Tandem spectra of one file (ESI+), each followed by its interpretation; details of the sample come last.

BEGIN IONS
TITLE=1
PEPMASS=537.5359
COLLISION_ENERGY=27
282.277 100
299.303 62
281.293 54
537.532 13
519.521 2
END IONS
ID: [M+H]+ of C34H68N2O2; probably N-[2-(hexadecanoylamino)ethyl]hexadecanamide, CCCCCCCCCCCCCCCC(=O)NCCNC(=O)CCCCCCCCCCCCCCC or a near isomer. Likely class: Fatty Acyls. Estimated probability 0.73. tR 11.8 min.
Peak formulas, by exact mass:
- 537.532 = C34H69N2O2+ (precursor)
- 299.303 = C18H39N2O+
- 282.277 = C18H36NO+
- 281.293 = C18H37N2+
Possible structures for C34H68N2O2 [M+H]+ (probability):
- N-[2-(hexadecanoylamino)ethyl]hexadecanamide, CCCCCCCCCCCCCCCC(=O)NCCNC(=O)CCCCCCCCCCCCCCC, p=0.73
- 2-hexyl-N-[2-(2-hexyldecanoylamino)ethyl]decanamide, CCCCCCCCC(CCCCCC)C(=O)NCCNC(=O)C(CCCCCC)CCCCCCCC, p=0.04
- none of these, p=0.23

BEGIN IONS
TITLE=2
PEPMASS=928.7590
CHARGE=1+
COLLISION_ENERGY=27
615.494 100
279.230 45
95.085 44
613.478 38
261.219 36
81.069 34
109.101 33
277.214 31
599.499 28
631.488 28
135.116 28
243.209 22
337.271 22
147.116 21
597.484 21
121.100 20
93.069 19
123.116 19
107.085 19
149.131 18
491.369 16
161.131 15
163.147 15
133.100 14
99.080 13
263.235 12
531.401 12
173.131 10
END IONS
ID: C57H102NO8+; most likely C57H98O8 as [M+NH4]+. No structure assigned. Likely class: Glycerolipids. Estimated probability 0.87. tR 12.5 min.
Peak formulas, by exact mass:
- 631.488 = C39H67O6+
- 615.494 = C39H67O5+
- 613.478 = C39H65O5+
- 599.499 = C39H67O4+
- 597.484 = C39H65O4+
- 531.401 = C33H55O5+
- 491.369 = C30H51O5+
- 337.271 = C21H37O3+
- 279.230 = C18H31O2+
- 277.214 = C18H29O2+
- 263.235 = C18H31O+
- 261.219 = C18H29O+
- 243.209 = C18H27+
- 173.131 = C13H17+
- 163.147 = C12H19+
- 161.131 = C12H17+
- 149.131 = C11H17+
- 147.116 = C11H15+
- 135.116 = C10H15+
- 133.100 = C10H13+
- 123.116 = C9H15+
- 121.100 = C9H13+
- 109.101 = C8H13+
- 107.085 = C8H11+
- 99.080 = C6H11O+
- 95.085 = C7H11+
- 93.069 = C7H9+
- 81.069 = C6H9+

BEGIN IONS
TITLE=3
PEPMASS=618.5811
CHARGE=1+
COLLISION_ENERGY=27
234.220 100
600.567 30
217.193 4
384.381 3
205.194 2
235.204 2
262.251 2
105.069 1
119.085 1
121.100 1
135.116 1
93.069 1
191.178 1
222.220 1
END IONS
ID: A weak lead: Cer 40:3;O2, C40H75NO3, [M+H]+. Estimated probability 0.60. tR 12.7 min.
Peak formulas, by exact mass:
- 600.567 = C40H74NO2+ loss of H2O
- 234.220 = C16H28N+
- 217.193 = C16H25+

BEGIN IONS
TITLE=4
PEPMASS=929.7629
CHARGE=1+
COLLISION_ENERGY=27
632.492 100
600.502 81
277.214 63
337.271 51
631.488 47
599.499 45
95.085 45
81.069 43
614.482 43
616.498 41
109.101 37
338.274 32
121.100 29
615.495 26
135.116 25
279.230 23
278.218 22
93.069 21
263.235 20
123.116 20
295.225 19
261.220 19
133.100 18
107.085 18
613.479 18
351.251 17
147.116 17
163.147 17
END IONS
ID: The ion is C57H102NO8+. Likely class: Glycerolipids. What was isolated is the M+1 isotope of that ion. Estimated probability 0.94. tR 12.7 min.

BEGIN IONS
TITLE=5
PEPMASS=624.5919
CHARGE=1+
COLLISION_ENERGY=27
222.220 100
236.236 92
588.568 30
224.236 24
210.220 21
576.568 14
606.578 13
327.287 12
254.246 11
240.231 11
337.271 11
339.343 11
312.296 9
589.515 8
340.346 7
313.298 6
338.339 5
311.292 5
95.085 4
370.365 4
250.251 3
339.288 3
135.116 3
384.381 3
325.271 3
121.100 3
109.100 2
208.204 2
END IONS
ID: Likely the lipid Cer 39:1;O3 (C39H77NO4, [M+H]+). Estimated probability 0.86. tR 12.7 min.
Peak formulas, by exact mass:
- 606.578 = C39H76NO3+ loss of H2O
- 588.568 = C39H74NO2+ loss of 2 H2O
- 576.568 = C38H74NO2+ loss of CH4O2
- 338.339 = C22H44NO+
- 337.271 = C21H37O3+
- 327.287 = C20H39O3+
- 311.292 = C20H39O2+
- 254.246 = C16H32NO+
- 240.231 = C15H30NO+
- 236.236 = C16H30N+
- 224.236 = C15H30N+
- 222.220 = C15H28N+
- 210.220 = C14H28N+
- 95.085 = C7H11+

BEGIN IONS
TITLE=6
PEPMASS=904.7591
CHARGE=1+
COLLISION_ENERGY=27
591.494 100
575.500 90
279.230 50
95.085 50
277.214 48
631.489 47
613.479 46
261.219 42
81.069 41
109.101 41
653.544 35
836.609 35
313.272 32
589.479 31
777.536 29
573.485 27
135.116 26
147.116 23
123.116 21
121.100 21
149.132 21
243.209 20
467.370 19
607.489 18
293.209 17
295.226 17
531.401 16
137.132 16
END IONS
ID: Best ion formula, uncertain: C55H102NO8+. tR 12.9 min.
Peak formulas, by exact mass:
- 631.489 = C39H67O6+
- 607.489 = C37H67O6+
- 591.494 = C37H67O5+
- 589.479 = C37H65O5+
- 575.500 = C37H67O4+
- 573.485 = C37H65O4+
- 531.401 = C33H55O5+
- 467.370 = C28H51O5+
- 313.272 = C19H37O3+
- 295.226 = C18H31O3+
- 293.209 = C18H29O3+
- 279.230 = C18H31O2+
- 277.214 = C18H29O2+
- 261.219 = C18H29O+
- 243.209 = C18H27+
- 149.132 = C11H17+
- 147.116 = C11H15+
- 137.132 = C10H17+
- 135.116 = C10H15+
- 123.116 = C9H15+
- 121.100 = C9H13+
- 109.101 = C8H13+
- 95.085 = C7H11+
- 81.069 = C6H9+

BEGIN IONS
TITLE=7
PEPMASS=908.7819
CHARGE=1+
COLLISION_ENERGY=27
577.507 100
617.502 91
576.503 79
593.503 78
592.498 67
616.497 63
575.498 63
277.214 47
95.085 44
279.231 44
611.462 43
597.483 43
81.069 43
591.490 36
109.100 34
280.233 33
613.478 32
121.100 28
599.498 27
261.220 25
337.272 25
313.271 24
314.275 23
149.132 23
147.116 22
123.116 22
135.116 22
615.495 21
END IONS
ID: Best ion formula, uncertain: C55H104NO8+. What was isolated is the M+2 isotope of that ion. Estimated probability 0.72. tR 13.0 min.

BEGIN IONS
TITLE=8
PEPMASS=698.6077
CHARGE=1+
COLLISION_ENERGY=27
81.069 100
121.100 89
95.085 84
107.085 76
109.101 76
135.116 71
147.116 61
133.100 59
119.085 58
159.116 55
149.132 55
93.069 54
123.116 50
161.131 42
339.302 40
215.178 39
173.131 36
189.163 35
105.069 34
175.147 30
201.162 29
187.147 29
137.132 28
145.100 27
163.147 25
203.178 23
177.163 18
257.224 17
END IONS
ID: C45H80NO4+; most likely C45H76O4 as [M+NH4]+. No structure assigned. Estimated probability 0.89. tR 13.3 min.
Peak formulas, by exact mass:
- 339.302 = C25H39+
- 257.224 = C19H29+
- 215.178 = C16H23+
- 203.178 = C15H23+
- 201.162 = C15H21+
- 189.163 = C14H21+
- 187.147 = C14H19+
- 177.163 = C13H21+
- 175.147 = C13H19+
- 173.131 = C13H17+
- 163.147 = C12H19+
- 161.131 = C12H17+
- 159.116 = C12H15+
- 149.132 = C11H17+
- 147.116 = C11H15+
- 145.100 = C11H13+
- 137.132 = C10H17+
- 135.116 = C10H15+
- 133.100 = C10H13+
- 123.116 = C9H15+
- 121.100 = C9H13+
- 119.085 = C9H11+
- 109.101 = C8H13+
- 107.085 = C8H11+
- 105.069 = C8H9+
- 95.085 = C7H11+
- 93.069 = C7H9+
- 81.069 = C6H9+

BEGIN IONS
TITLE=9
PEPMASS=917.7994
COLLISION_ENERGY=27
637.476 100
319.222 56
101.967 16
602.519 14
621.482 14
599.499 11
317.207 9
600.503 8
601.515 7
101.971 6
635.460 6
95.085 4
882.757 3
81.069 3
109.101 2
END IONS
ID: The ion is C57H106NO7+. What was isolated is the M+1 isotope of that ion. The spectrum may be mixed. tR 13.5 min.

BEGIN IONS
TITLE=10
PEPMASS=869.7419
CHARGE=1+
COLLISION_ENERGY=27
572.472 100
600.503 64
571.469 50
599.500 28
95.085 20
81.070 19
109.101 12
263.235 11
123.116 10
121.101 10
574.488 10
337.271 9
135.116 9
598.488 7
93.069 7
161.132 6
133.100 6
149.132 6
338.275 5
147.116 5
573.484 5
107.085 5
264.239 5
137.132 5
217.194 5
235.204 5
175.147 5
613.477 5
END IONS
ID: Best ion formula, uncertain: C55H98NO6+. tR 14.1 min.

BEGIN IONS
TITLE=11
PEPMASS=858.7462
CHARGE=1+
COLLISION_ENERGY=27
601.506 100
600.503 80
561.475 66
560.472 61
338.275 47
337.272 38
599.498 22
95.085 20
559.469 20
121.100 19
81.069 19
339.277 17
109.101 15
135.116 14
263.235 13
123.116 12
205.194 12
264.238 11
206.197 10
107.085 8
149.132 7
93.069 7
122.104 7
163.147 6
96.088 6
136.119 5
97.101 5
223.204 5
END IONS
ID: Best ion formula, uncertain: C54H98NO6+. Likely class: Glycerolipids. What was isolated is the M+2 isotope of that ion. Estimated probability 0.88. tR 14.2 min.

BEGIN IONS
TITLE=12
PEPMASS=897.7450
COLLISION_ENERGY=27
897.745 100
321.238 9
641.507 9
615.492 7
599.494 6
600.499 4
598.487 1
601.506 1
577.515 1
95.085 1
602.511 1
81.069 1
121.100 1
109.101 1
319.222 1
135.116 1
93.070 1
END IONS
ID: Best ion formula, uncertain: C55H102NaO7+. tR 14.3 min.
Peak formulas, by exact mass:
- 897.745 = C55H102NaO7+ (precursor)
- 641.507 = C39H70NaO5+
- 599.494 = C37H68NaO4+
- 321.238 = C18H34NaO3+
- 135.116 = C10H15+
- 121.100 = C9H13+
- 109.101 = C8H13+
- 95.085 = C7H11+
- 93.070 = C7H9+
- 81.069 = C6H9+

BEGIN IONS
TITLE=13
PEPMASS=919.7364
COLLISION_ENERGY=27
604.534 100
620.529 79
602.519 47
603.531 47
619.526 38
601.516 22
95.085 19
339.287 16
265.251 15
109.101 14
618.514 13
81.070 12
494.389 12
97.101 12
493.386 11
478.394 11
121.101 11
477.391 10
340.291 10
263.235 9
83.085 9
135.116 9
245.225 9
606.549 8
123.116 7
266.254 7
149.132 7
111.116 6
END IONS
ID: Best ion formula, uncertain: C57H100NaO7+. The spectrum may be mixed. tR 14.3 min.
Peak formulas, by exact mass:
- 265.251 = C18H33O+
- 263.235 = C18H31O+
- 245.225 = C18H29+
- 149.132 = C11H17+
- 135.116 = C10H15+
- 123.116 = C9H15+
- 121.101 = C9H13+
- 111.116 = C8H15+
- 109.101 = C8H13+
- 97.101 = C7H13+
- 95.085 = C7H11+
- 83.085 = C6H11+
- 81.070 = C6H9+

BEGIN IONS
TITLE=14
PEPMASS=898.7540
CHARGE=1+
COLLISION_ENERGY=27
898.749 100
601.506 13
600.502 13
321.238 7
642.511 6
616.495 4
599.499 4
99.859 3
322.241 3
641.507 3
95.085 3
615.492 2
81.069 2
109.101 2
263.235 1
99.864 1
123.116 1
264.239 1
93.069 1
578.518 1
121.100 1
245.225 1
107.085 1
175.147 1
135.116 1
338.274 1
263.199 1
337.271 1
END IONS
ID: The ion is C55H102NaO7+. What was isolated is the M+1 isotope of that ion. Estimated probability 0.97. tR 14.3 min.

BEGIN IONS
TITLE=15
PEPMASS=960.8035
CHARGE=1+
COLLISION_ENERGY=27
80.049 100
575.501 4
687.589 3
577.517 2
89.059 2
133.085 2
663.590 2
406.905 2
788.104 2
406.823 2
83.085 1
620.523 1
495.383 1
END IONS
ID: Best ion formula, uncertain: C62H106NO6+. Estimated probability 0.73. tR 14.7 min.

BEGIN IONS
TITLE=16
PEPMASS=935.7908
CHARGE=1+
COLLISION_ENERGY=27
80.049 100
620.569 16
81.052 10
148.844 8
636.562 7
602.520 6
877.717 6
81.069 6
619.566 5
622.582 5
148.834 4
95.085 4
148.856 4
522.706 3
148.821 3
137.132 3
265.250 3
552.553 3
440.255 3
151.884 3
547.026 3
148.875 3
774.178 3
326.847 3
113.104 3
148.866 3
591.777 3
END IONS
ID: Low-mass fragments fit 81.069 C6H9+, 80.049 C5H6N+. No formula scored well. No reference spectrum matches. tR 14.7 min.

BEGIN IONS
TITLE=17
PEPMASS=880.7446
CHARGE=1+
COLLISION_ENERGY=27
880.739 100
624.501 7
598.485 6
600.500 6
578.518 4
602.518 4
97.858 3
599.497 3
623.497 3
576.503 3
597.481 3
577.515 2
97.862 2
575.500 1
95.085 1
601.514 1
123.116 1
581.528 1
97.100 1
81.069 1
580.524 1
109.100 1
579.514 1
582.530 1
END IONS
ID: Best ion formula, uncertain: C55H100NaO6+. tR 14.9 min.

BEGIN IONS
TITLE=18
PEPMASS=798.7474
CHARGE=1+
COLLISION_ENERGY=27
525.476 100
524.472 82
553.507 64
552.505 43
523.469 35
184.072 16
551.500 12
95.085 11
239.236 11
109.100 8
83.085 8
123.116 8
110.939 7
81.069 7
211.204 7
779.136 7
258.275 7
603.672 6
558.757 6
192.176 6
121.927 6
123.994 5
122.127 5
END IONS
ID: Best ion formula, uncertain: C49H98NO6+. What was isolated is the M+2 isotope of that ion. Estimated probability 0.75. tR 14.9 min.

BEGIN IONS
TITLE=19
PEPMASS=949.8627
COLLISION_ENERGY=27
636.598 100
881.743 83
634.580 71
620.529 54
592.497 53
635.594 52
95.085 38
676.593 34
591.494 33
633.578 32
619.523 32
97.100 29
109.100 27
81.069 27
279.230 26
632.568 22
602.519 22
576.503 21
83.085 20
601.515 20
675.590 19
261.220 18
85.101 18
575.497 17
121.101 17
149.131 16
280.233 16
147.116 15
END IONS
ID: Best ion formula, uncertain: C59H114NO7+. tR 15.0 min.

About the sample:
Source: Helicoverpa armigera
Instrument: Thermo Fusion Tribrid Orbitrap
Run details: time: early response (0.5-6 h); treatment: artificial diet with rCanPI-7 protease inhibitor; method: positive mode; material: whole larvae; medium: artificial diet; chromatography: Reversed phase; ACQUITY UPLC HSS T3 (100 x 2.1mm,1.8um)
Study: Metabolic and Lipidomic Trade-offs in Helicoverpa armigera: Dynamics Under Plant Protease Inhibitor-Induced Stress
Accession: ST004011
